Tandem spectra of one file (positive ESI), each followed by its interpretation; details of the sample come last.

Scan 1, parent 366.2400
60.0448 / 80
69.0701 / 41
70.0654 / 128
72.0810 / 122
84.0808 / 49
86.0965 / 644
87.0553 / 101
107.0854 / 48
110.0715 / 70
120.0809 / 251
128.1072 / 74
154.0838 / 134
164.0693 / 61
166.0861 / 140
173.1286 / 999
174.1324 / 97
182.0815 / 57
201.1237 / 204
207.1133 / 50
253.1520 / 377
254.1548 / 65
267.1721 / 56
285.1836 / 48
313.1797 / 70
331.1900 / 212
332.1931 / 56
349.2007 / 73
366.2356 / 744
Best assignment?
Fragments with one fitting formula: 120.0809 C8H10N+, 87.0553 C3H7N2O+, 86.0965 C5H12N+, 72.0810 C4H10N+, 70.0654 C4H8N+, 60.0448 C2H6NO+. Possible markers: 120.0809 (phenylalanine immonium), 86.0965 (leucine or isoleucine immonium). No formula scored well. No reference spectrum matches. Retention time: 148 s.

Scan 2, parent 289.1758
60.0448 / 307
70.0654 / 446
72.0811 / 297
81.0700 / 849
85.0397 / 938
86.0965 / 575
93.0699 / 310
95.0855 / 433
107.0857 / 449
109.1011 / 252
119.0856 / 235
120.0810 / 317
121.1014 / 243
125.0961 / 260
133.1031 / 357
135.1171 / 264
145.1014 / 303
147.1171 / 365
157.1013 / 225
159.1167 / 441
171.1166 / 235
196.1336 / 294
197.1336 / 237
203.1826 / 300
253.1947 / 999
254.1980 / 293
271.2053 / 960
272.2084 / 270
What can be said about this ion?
Mass differences fit C8H13NO5 to 86.0965. Fragments with one fitting formula: 147.1171 C11H15+, 135.1171 C10H15+, 121.1014 C9H13+, 119.0856 C9H11+, 109.1011 C8H13+, 107.0857 C8H11+, 95.0855 C7H11+, 93.0699 C7H9+, 86.0965 C5H12N+, 85.0397 C3H5N2O+, 81.0700 C6H9+, 72.0811 C4H10N+, 70.0654 C4H8N+, 60.0448 C2H6NO+. Possible markers: 86.0965 (leucine or isoleucine immonium), 70.0654 (proline immonium). No formula scored well. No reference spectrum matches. Retention time: 148 s.

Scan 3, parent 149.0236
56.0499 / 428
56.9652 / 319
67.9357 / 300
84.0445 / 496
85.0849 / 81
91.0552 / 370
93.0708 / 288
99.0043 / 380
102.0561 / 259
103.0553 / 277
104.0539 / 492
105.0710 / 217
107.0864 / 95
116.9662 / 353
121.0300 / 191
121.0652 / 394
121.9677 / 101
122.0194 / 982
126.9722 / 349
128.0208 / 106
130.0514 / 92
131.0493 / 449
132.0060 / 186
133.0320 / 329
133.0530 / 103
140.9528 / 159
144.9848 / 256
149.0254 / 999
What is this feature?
Mass differences fit CO to 121.0300. Fragments with one fitting formula: 102.0561 C4H8NO2+, 84.0445 C4H6NO+. Possible markers: 84.0445 (glutamate or glutamine fragment). No formula scored well. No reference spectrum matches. Retention time: 149 s.

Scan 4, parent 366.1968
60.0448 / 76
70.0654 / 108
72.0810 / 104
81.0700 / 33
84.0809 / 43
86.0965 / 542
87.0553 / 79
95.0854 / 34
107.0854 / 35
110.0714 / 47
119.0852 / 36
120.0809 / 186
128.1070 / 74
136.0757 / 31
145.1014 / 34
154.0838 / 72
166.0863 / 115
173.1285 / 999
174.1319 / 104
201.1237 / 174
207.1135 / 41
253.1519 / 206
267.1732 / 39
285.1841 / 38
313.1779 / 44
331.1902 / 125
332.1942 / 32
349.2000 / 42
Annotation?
Fragments with one fitting formula: 120.0809 C8H10N+, 87.0553 C3H7N2O+, 86.0965 C5H12N+, 72.0810 C4H10N+, 70.0654 C4H8N+, 60.0448 C2H6NO+. Possible markers: 120.0809 (phenylalanine immonium), 86.0965 (leucine or isoleucine immonium). No formula scored well. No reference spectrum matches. Retention time: 149 s.

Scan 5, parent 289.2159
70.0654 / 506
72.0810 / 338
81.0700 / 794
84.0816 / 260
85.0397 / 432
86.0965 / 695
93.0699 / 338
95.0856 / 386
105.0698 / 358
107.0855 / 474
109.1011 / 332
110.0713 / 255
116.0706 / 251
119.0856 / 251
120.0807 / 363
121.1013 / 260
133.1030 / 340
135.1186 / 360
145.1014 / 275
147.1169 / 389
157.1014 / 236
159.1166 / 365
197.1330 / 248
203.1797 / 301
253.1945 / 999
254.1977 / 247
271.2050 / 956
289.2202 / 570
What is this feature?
Mass differences fit H2O to 271.2050, 2 H2O to 253.1945. Fragments with one fitting formula: 159.1166 C12H15+, 157.1014 C12H13+, 147.1169 C11H15+, 145.1014 C11H13+, 121.1013 C9H13+, 119.0856 C9H11+, 109.1011 C8H13+, 107.0855 C8H11+, 105.0698 C8H9+, 95.0856 C7H11+, 93.0699 C7H9+, 86.0965 C5H12N+, 85.0397 C3H5N2O+, 84.0816 C5H10N+, 81.0700 C6H9+, 72.0810 C4H10N+, 70.0654 C4H8N+. Possible markers: 86.0965 (leucine or isoleucine immonium), 84.0816 (lysine or pipecolate immonium), 70.0654 (proline immonium). No formula scored well. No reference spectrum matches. Retention time: 150 s.

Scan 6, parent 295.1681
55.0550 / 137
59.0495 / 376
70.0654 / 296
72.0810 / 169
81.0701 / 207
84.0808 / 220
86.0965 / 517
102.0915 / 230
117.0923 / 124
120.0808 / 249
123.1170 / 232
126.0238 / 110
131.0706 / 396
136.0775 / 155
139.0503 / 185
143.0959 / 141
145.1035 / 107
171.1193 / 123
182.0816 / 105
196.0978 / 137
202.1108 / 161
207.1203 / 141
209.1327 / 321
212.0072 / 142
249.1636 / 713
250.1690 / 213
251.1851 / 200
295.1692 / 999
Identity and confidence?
Mass differences fit CH2O2 to 249.1636. Fragments with one fitting formula: 123.1170 C9H15+, 120.0808 C8H10N+, 86.0965 C5H12N+, 84.0808 C5H10N+, 81.0701 C6H9+, 72.0810 C4H10N+, 70.0654 C4H8N+, 59.0495 C3H7O+, 55.0550 C4H7+. Possible markers: 120.0808 (phenylalanine immonium), 86.0965 (leucine or isoleucine immonium), 84.0808 (lysine or pipecolate immonium). Ranked ion formulas (unconfirmed): C12H27N2O4S+ (score 0.26, explains 72%). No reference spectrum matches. Retention time: 150 s.

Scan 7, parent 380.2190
56.0501 / 72 [C3H6N+]
70.0654 / 310 [C4H8N+]
72.0811 / 239 [C4H10N+]
74.0603 / 201 [C3H8NO+]
84.0446 / 104 [C4H6NO+]
84.0808 / 107 [C5H10N+]
86.0965 / 959 [C5H12N+]
87.1007 / 62
101.0710 / 241 [C4H9N2O+]
110.0714 / 105 [C5H8N3+]
120.0809 / 492 [C8H10N+]
126.0236 / 64
129.1039 / 71
136.0760 / 88 [C8H10NO+]
142.1228 / 133 [C8H16NO+]
143.1178 / 83 [C7H15N2O+]
166.0887 / 144
187.1443 / 999 [C9H19N2O2+]
188.1480 / 92
215.1390 / 309 [C10H19N2O3+]
221.1285 / 404 [C12H17N2O2+]
249.1232 / 68 [C13H17N2O3+]
265.1584 / 147 [C17H19N3+•]
267.1330 / 83 [C13H19N2O4+]
283.1683 / 146 [C17H21N3O+•]
311.1687 / 63
329.1755 / 95
363.1631 / 77
What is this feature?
Tentatively Thr-Ile-Phe, CCC(C)C(NC(=O)C(N)C(C)O)C(=O)NC(Cc1ccccc1)C(=O)O or a related isomer (C19H29N3O5, [M+H]+). Class: Polypeptides. Retention time: 151 s.
Possible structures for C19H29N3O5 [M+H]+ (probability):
Ile-Thr-Phe, CCC(C)C(N)C(=O)NC(C(=O)NC(Cc1ccccc1)C(=O)O)C(C)O (30%)
Leu-Thr-Phe, CC(C)CC(N)C(=O)NC(C(=O)NC(Cc1ccccc1)C(=O)O)C(C)O (8%)
Thr-Ile-Phe, CCC(C)C(NC(=O)C(N)C(C)O)C(=O)NC(Cc1ccccc1)C(=O)O (3%)
other (59%)

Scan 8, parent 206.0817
56.9652 / 259
59.0499 / 138 [C3H7O+]
67.0547 / 69 [C5H7+]
73.0657 / 180
81.0704 / 115 [C6H9+]
84.0816 / 68
91.0550 / 69 [C7H7+]
95.0861 / 74
116.0543 / 159
118.0650 / 905 [C8H8N+ (loss of C3H4O3)]
119.0870 / 152
120.0821 / 187
130.0653 / 762 [C9H8N+ indolylmethyl (quinolinium)]
132.0827 / 232
144.0827 / 193
146.0600 / 661 [C9H8NO+ (loss of C2H4O2)]
147.0824 / 168
160.0755 / 999 [C10H10NO+ (loss of CH2O2)]
161.0815 / 139
161.0979 / 140
161.1342 / 66
170.0602 / 354 [C11H8NO+ (loss of 2 H2O)]
175.1013 / 117
184.1051 / 307
187.1503 / 82
188.0707 / 982 [C11H10NO2+ (loss of H2O)]
189.0768 / 160
206.0810 / 659 [precursor]
Best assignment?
Likely Indolelactic acid, O=C(O)C(O)Cc1c[nH]c2ccccc12 (C11H11NO3, [M+H]+). Class: Indoles and derivatives. Retention time: 151 s.
Possible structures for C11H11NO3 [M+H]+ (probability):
Indolelactic acid, O=C(O)C(O)Cc1c[nH]c2ccccc12 (89%)
other (11%)

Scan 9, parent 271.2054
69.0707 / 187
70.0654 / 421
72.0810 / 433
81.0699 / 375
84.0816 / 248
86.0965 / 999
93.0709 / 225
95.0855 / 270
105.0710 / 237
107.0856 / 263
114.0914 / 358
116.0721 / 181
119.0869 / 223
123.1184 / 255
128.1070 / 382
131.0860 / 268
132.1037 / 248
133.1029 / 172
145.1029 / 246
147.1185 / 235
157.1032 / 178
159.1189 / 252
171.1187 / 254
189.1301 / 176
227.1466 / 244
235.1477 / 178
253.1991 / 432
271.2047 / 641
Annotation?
Fragments with one fitting formula: 131.0860 C10H11+, 107.0856 C8H11+, 105.0710 C8H9+, 95.0855 C7H11+, 93.0709 C7H9+, 81.0699 C6H9+, 70.0654 C4H8N+, 69.0707 C5H9+. Possible markers: 70.0654 (proline immonium). No formula scored well. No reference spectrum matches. Retention time: 152 s.

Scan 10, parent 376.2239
69.0701 / 53 [C5H9+]
70.0654 / 623 [C4H8N+]
72.0810 / 196 [C4H10N+]
74.0608 / 46 [C3H8NO+]
84.0444 / 60 [C4H6NO+]
84.0810 / 80 [C5H10N+]
86.0965 / 999 [C5H12N+]
87.0998 / 53
104.0539 / 42
110.0715 / 55 [C5H8N3+]
116.0707 / 260 [C5H10NO2+]
120.0809 / 486 [C8H10N+]
126.0224 / 79
129.1023 / 55 [C6H13N2O+]
132.1034 / 38
136.0758 / 61 [C8H10NO+]
143.1198 / 36
183.1492 / 86 [C10H19N2O+]
199.1837 / 40
211.1446 / 57 [C11H19N2O2+]
217.1374 / 68
233.1648 / 246 [C14H21N2O+]
244.0949 / 72
252.1139 / 39
261.1591 / 79 [C15H21N2O2+]
263.1393 / 279 [C14H19N2O3+]
265.1537 / 57 [C14H21N2O3+]
323.2005 / 35
Best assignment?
C20H30N3O4+; most likely C20H29N3O4 as [M+H]+. No structure assigned. Retention time: 152 s.

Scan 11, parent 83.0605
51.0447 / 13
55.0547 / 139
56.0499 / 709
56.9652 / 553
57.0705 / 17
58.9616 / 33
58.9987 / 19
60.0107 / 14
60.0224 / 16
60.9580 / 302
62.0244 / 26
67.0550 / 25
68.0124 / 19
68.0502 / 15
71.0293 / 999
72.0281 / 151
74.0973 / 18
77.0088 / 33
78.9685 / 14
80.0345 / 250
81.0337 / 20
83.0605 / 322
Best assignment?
Composition C4H7N2+; not identified further. A better scan would help confirm this. Much of the strong signal is not assigned to this ion. Retention time: 152 s.

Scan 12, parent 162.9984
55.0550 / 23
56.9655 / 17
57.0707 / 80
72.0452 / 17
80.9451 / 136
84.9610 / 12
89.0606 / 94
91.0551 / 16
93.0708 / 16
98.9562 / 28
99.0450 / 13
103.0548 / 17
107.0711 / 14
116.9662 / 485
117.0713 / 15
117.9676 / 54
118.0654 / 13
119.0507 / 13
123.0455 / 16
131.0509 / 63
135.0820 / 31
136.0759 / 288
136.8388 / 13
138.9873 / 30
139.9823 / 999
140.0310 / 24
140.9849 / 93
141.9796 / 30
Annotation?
Likely inorganic or metal-containing ion. Retention time: 153 s.

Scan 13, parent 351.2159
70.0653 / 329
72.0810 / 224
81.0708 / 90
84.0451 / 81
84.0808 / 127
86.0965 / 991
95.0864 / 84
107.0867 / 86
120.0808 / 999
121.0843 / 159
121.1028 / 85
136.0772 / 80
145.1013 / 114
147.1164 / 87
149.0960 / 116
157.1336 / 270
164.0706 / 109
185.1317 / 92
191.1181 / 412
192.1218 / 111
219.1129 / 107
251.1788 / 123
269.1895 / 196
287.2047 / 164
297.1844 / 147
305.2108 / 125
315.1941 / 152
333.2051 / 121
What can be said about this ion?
Mass differences fit H2O to 333.2051, 2 H2O to 315.1941, CH2O2 to 305.2108, 3 H2O to 297.1844. Fragments with one fitting formula: 147.1164 C11H15+, 145.1013 C11H13+, 120.0808 C8H10N+, 107.0867 C8H11+, 95.0864 C7H11+, 86.0965 C5H12N+, 84.0808 C5H10N+, 84.0451 C4H6NO+, 81.0708 C6H9+, 72.0810 C4H10N+, 70.0653 C4H8N+. Possible markers: 120.0808 (phenylalanine immonium), 86.0965 (leucine or isoleucine immonium), 70.0653 (proline immonium). No formula scored well. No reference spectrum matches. Retention time: 153 s.

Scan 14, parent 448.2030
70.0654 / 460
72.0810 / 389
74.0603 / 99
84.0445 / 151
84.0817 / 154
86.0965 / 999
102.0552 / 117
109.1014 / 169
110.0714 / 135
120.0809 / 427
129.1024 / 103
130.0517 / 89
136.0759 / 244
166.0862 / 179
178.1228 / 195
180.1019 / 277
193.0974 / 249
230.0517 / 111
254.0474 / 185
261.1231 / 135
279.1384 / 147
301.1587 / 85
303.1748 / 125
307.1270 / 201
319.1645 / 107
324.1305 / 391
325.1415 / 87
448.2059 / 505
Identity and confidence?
Fragments with one fitting formula: 120.0809 C8H10N+, 109.1014 C8H13+, 102.0552 C4H8NO2+, 86.0965 C5H12N+, 84.0817 C5H10N+, 84.0445 C4H6NO+, 74.0603 C3H8NO+, 72.0810 C4H10N+, 70.0654 C4H8N+. Possible markers: 120.0809 (phenylalanine immonium), 86.0965 (leucine or isoleucine immonium), 84.0817 (lysine or pipecolate immonium). No formula scored well. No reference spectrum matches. Retention time: 154 s.

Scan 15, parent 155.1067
51.9408 / 51
53.9399 / 51
55.0547 / 105 [C4H7+]
57.0342 / 44 [C3H5O+ (loss of C6H10O)]
59.0499 / 52 [C3H7O+ (loss of C6H8O)]
67.0545 / 999 [C5H7+ (loss of C4H8O2)]
68.0585 / 59
69.0708 / 64 [C5H9+ (loss of C4H6O2)]
71.0496 / 34
72.9373 / 239
81.0700 / 200 [C6H9+ (loss of C3H6O2)]
83.0865 / 85 [C6H11+ (loss of C3H4O2)]
86.0971 / 57
90.9486 / 98
91.0551 / 51 [C7H7+ (loss of C2H8O2)]
93.0709 / 52 [C7H9+ (loss of C2H6O2)]
95.0865 / 72 [C7H11+ (loss of C2H4O2)]
97.0656 / 29
109.1012 / 424 [C8H13+ (loss of CH2O2)]
110.0713 / 280
110.1057 / 54
111.0818 / 57
113.9638 / 492
114.0556 / 30
115.9653 / 38
126.9571 / 74
131.9744 / 281
149.9632 / 50
Best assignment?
C9H15O2+; most likely C9H14O2 as [M+H]+. No structure assigned. Retention time: 154 s.

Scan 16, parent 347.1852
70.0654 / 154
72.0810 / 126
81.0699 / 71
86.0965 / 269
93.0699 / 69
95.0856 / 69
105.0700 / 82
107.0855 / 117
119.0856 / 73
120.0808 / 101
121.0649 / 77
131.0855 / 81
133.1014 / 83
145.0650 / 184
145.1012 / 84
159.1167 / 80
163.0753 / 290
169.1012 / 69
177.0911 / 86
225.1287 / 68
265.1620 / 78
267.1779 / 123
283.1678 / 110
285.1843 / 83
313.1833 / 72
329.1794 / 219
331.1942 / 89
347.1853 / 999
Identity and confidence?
Mass differences fit CH2O2 + H2O to 283.1678. Fragments with one fitting formula: 169.1012 C13H13+, 159.1167 C12H15+, 145.1012 C11H13+, 133.1014 C10H13+, 131.0855 C10H11+, 120.0808 C8H10N+, 119.0856 C9H11+, 107.0855 C8H11+, 105.0700 C8H9+, 95.0856 C7H11+, 93.0699 C7H9+, 86.0965 C5H12N+, 81.0699 C6H9+, 72.0810 C4H10N+, 70.0654 C4H8N+. Possible markers: 120.0808 (phenylalanine immonium), 86.0965 (leucine or isoleucine immonium), 70.0654 (proline immonium). No formula scored well. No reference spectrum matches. Retention time: 154 s.

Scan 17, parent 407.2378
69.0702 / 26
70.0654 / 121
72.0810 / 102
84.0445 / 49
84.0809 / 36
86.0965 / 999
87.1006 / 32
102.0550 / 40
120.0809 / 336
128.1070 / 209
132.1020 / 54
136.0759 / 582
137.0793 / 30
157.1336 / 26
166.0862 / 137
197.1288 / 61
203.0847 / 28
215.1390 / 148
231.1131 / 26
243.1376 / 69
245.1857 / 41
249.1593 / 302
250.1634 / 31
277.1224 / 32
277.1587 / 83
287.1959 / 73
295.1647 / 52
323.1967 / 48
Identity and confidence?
Fragments with one fitting formula: 120.0809 C8H10N+, 86.0965 C5H12N+, 72.0810 C4H10N+, 70.0654 C4H8N+. Possible markers: 120.0809 (phenylalanine immonium), 86.0965 (leucine or isoleucine immonium). Ranked ion formulas (unconfirmed): C18H35N2O8+ (score 0.18, explains 89%). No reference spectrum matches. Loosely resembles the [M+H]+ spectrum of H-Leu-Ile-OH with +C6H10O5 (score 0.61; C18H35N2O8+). Retention time: 154 s.

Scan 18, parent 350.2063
70.0654 / 151 [C4H8N+]
72.0810 / 103 [C4H10N+]
81.0701 / 50 [C6H9+]
86.0965 / 860 [C5H12N+]
95.0856 / 67 [C7H11+]
107.0856 / 63 [C8H11+]
109.1025 / 52
120.0808 / 999 [C8H10N+]
121.0857 / 82
132.1022 / 121 [C6H14NO2+]
133.1030 / 62
145.1032 / 82
149.0963 / 62 [C10H13O+]
157.1335 / 588 [C8H17N2O+]
158.1373 / 59
166.0864 / 136 [C9H12NO2+]
185.1289 / 183 [C9H17N2O2+]
191.1185 / 431 [C11H15N2O+]
192.1218 / 55
211.1486 / 53 [C16H19+]
219.1132 / 137 [C12H15N2O2+]
251.1799 / 65
269.1893 / 129 [C17H23N3+•]
287.1992 / 121 [C17H25N3O+•]
297.1838 / 71
305.2102 / 84
315.1949 / 78
333.2106 / 53
Identity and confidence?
C18H28N3O4+; most likely C18H27N3O4 as [M+H]+. No structure assigned. Class: Polypeptides. Retention time: 155 s.
Possible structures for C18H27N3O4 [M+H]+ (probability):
Ala-Ile-Phe, CCC(C)C(NC(=O)C(C)N)C(=O)NC(Cc1ccccc1)C(=O)O (8%)
Leu-Ala-Phe, CC(C)CC(N)C(=O)NC(C)C(=O)NC(Cc1ccccc1)C(=O)O (5%)
other (87%)

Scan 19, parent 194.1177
56.9656 / 33
58.0655 / 160 [C3H8N+]
70.0658 / 20
79.0552 / 37 [C6H7+]
81.0707 / 37 [C6H9+]
91.0549 / 32 [C7H7+]
93.0708 / 57 [C7H9+]
95.0863 / 19
105.0710 / 21
107.0504 / 64
107.0866 / 34 [C8H11+ (loss of C3H5NO2)]
108.0820 / 40
110.0611 / 31 [C6H8NO+ (loss of C5H8O)]
111.0564 / 50
121.1027 / 40
124.1135 / 20
131.0877 / 35
133.1024 / 19
135.0442 / 551 [C8H7O2+ (loss of C3H9N)]
135.0822 / 28
136.0491 / 39
138.1298 / 39
149.0615 / 19
149.0982 / 86
177.0573 / 52
182.0657 / 67
191.0708 / 82
194.1178 / 999 [precursor]
Identity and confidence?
C11H16NO2+; most likely C11H15NO2 as [M+H]+. No structure assigned. Retention time: 155 s.

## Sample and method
Source: Mus musculus
Acquired on: Q-Exactive
Preparation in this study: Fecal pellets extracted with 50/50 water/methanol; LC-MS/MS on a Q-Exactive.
Treatment: room air control
Genotype: LDLR knockout
Time: collection 7
Extract: 50/50 water/methanol
Dose: 8 weeks
Cage: 4
Latitude and longitude as deposited: 32.84 N, 117.26 W
Medium: high-fat diet
Material: feces
Setting: On counter
Dataset: Mouse Fecal Metabolites
Keywords: Mouse, Fecal, Feces
MassIVE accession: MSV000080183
